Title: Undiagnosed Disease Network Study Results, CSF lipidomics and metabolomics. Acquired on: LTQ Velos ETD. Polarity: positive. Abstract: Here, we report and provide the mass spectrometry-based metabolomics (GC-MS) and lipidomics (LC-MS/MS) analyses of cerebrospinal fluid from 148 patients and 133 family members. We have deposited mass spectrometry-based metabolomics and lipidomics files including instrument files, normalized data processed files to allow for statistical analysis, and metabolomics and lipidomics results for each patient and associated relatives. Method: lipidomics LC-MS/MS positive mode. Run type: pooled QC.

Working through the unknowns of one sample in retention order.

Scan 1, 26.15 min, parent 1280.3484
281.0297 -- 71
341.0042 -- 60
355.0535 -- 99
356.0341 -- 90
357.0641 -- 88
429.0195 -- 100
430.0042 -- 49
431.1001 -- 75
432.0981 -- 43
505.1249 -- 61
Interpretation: Likely siloxane background ion. This scan alone may not settle the call. (p = 0.93)

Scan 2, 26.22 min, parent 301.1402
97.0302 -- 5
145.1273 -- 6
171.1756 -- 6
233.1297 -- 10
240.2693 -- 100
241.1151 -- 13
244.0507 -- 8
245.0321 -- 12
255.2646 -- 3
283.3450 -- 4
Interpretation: Ion formula probably C16H22NaO4+. This scan alone may not settle the call.

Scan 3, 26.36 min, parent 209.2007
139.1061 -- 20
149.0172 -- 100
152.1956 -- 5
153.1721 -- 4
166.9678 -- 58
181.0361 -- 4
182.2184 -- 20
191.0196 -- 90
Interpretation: Composition C13H25N2+; not identified further. This scan alone may not settle the call. Much of the strong signal is not assigned to this ion.

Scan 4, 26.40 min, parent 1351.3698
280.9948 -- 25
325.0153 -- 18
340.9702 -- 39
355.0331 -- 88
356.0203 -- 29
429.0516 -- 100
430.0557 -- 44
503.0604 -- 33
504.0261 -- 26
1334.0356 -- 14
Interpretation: Likely siloxane background ion. This scan alone may not settle the call. (p = 0.93)

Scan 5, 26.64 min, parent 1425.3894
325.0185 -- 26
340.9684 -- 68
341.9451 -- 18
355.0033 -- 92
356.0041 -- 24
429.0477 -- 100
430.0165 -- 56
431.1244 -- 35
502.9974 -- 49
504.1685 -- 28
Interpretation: Likely siloxane background ion. This scan alone may not settle the call. (p = 0.93)

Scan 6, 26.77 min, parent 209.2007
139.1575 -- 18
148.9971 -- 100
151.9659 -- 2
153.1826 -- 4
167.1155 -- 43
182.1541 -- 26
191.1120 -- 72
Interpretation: Composition C13H25N2+; not identified further. This scan alone may not settle the call. Much of the strong signal is not assigned to this ion.

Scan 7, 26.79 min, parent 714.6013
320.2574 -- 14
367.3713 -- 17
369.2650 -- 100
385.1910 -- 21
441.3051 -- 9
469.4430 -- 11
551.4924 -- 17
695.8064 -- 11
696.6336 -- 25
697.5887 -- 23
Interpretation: Ion formula probably C45H80NO5+.

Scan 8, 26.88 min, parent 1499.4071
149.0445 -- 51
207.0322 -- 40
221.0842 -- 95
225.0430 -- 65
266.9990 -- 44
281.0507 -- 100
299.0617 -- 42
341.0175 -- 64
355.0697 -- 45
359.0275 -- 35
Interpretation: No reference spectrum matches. Formula: undetermined. By mass alone: 149.0445 C5H9O5+.
